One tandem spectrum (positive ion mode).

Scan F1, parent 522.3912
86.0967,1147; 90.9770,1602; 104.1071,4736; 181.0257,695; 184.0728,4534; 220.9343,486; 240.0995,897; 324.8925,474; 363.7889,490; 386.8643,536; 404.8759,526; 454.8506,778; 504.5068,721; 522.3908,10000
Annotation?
Probably LPC O-19:1, C27H56NO6P, as [M+H]+. (p = 0.74) The spectrum may be mixed. Eluted at 227 s. Collision energy 25.
Peaks: m/z 86.0967 C5H12N+; m/z 104.1071 C5H14NO+; m/z 181.0257 C5H10O5P+; m/z 184.0728 C5H15NO4P+; m/z 240.0995 C8H19NO5P+; m/z 522.3908 C27H57NO6P+ (precursor)

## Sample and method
Organism or sample type: Homo sapiens
Mass spectrometer: ABI Sciex 6600 TripleTOF
Material: Cultured cells
Strain: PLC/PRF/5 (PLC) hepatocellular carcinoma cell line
Genotype: circLARP2 knockout
Run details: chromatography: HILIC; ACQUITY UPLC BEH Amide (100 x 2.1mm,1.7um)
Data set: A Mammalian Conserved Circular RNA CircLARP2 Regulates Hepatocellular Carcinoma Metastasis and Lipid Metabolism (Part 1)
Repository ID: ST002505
